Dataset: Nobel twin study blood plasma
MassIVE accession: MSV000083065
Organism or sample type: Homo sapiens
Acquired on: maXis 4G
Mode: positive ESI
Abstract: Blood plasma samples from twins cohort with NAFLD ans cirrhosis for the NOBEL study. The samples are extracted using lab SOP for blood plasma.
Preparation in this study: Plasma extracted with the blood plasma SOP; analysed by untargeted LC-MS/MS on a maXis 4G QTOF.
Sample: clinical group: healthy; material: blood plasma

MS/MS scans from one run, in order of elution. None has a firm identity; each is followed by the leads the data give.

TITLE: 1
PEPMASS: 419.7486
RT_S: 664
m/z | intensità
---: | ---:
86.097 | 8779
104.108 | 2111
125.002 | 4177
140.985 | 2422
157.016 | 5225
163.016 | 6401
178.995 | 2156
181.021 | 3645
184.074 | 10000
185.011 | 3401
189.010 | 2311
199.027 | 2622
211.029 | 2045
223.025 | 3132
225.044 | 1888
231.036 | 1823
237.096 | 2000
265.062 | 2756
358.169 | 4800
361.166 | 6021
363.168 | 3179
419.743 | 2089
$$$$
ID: By mass alone: 86.097 C5H12N+.

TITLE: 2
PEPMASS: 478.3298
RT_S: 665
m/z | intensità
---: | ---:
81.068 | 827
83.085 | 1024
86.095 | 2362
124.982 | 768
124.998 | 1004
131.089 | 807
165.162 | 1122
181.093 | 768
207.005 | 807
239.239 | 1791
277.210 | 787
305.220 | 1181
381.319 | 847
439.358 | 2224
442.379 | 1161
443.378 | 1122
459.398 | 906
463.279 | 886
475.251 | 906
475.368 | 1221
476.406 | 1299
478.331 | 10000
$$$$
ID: Ion formula probably C24H49NO6P+.

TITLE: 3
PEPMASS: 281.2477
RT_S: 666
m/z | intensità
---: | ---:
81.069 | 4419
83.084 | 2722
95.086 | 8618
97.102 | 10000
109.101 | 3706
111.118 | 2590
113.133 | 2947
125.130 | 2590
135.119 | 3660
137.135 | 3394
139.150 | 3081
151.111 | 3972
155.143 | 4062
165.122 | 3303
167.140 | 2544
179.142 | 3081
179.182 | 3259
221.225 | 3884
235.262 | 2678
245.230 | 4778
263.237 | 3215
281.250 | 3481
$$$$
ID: Composition C18H33O2+; not identified further.

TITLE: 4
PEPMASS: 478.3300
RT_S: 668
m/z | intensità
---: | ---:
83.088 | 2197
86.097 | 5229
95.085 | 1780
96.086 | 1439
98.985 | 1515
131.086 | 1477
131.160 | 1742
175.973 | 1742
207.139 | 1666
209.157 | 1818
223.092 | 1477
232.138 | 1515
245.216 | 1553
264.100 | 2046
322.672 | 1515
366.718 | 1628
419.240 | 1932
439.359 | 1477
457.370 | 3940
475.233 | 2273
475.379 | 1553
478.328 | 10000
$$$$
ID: Ion formula probably C24H49NO6P+.

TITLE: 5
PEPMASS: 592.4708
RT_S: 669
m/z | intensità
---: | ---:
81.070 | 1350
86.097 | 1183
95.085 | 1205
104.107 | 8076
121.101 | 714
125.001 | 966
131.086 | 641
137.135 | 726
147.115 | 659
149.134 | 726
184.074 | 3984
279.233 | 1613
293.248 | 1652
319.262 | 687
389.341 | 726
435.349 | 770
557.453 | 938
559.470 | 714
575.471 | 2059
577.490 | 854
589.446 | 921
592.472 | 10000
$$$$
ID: Probably LPC O-24:1, C32H66NO6P, as [M+H]+. Estimated probability 0.75.
Fragment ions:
  592.472 C32H67NO6P+ precursor
  319.262 C21H35O2+
  293.248 C19H33O2+
  279.233 C18H31O2+
  184.074 C5H15NO4P+
  131.086 C10H11+
  121.101 C9H13+
  104.107 C5H14NO+
  95.085 C7H11+
  86.097 C5H12N+
  81.070 C6H9+

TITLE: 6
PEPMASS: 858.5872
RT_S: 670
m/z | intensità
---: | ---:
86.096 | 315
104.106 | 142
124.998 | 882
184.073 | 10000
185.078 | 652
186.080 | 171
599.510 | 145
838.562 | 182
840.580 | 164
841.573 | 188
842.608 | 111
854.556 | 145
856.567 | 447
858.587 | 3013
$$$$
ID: Ion C46H85NO11P+, likely [M+H]+ of C46H84NO11P; structure open. Estimated probability 0.77.
Candidates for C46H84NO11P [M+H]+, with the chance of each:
  CCC=CCC(C=CC1C2CC(OO2)C1CC=CCCCC(=O)OC(COCCCCCCCCCCCCCCCCCC)COP(=O)([O-])OCC[N+](C)(C)C)OO: 0.05
  CCCCCCCCCCCCCCCCCC(=O)OCC(COP(=O)([O-])OCC[N+](C)(C)C)OC(=O)CCCC=CCC1C(O)CC(=O)C1C=CC(O)CCCCC: 0.04
  not listed: 0.91
Fragment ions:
  858.587 C46H85NO11P+ precursor
  184.073 C5H15NO4P+

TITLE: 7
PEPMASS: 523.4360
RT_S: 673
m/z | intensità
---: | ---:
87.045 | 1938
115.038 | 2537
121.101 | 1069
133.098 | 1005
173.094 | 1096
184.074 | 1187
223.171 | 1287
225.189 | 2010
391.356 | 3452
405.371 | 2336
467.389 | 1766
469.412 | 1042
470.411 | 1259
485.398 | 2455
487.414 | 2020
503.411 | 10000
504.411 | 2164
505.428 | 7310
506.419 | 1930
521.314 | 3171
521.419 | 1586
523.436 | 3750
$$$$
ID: Ion formula probably C32H59O5+. This scan alone may not settle the call.

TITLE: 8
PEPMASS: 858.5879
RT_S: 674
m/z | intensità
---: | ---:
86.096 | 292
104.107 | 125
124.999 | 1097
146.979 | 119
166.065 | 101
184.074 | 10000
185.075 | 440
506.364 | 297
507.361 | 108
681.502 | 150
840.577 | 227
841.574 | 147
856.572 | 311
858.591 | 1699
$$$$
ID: Ion C46H85NO11P+, likely [M+H]+ of C46H84NO11P; structure open. Estimated probability 0.77.
Candidates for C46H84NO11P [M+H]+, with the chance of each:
  CCC=CCC(C=CC1C2CC(OO2)C1CC=CCCCC(=O)OC(COCCCCCCCCCCCCCCCCCC)COP(=O)([O-])OCC[N+](C)(C)C)OO: 0.05
  CCCCCCCCCCCCCCCCCC(=O)OCC(COP(=O)([O-])OCC[N+](C)(C)C)OC(=O)CCCC=CCC1C(O)CC(=O)C1C=CC(O)CCCCC: 0.04
  not listed: 0.91
Fragment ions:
  858.591 C46H85NO11P+ precursor
  184.074 C5H15NO4P+
  124.999 C2H6O4P+

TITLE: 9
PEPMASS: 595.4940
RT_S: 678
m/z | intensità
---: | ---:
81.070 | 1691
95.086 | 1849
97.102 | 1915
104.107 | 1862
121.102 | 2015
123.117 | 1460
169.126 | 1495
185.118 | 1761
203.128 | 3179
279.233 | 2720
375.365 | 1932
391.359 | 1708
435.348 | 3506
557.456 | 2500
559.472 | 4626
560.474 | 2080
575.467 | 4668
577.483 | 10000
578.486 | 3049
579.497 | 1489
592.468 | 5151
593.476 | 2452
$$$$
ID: Ion formula probably C36H67O6+.

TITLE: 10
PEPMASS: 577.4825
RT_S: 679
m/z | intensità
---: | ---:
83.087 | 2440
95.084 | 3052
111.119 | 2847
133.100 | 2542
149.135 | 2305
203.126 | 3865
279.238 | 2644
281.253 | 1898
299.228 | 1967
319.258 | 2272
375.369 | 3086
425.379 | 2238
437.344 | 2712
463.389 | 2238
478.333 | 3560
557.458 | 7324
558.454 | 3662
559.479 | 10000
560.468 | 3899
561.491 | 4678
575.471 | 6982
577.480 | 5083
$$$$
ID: Ion formula probably C36H65O5+. This scan alone may not settle the call. Some main peaks are unassigned, so the spectrum may be mixed.

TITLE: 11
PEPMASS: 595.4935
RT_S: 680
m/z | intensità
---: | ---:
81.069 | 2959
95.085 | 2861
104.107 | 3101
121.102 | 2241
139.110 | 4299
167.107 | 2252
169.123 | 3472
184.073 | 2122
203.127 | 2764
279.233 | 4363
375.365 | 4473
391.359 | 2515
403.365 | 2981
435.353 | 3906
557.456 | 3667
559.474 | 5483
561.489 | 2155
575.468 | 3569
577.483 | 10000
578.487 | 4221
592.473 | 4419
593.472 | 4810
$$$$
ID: Ion formula probably C36H67O6+.

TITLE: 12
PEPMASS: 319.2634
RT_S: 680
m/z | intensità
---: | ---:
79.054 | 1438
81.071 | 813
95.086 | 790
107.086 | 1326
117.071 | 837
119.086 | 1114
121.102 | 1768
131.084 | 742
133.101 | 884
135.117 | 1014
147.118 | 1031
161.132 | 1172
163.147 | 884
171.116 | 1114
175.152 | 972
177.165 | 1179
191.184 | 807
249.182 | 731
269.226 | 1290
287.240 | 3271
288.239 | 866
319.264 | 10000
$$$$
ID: Composition C21H35O2+; not identified further.

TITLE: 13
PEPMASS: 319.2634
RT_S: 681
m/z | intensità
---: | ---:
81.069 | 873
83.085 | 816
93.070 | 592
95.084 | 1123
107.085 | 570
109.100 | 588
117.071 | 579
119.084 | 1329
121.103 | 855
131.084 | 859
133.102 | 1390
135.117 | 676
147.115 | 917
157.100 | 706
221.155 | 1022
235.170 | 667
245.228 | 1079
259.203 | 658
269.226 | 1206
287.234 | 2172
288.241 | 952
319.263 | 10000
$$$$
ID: Composition C21H35O2+; not identified further. This scan alone may not settle the call.

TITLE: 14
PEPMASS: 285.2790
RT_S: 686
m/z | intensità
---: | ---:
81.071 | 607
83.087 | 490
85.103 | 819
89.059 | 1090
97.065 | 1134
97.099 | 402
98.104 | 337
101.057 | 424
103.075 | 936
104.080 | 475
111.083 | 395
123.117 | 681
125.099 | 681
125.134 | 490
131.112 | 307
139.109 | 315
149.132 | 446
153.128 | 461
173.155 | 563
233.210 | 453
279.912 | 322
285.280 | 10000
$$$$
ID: Composition C18H37O2+; not identified further.

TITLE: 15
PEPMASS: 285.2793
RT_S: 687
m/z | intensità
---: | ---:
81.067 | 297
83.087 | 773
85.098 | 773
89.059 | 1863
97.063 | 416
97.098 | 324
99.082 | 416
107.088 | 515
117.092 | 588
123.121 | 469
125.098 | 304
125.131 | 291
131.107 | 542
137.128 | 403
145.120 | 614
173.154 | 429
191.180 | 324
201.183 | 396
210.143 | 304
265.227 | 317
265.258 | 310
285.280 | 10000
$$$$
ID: Composition C18H37O2+; not identified further.
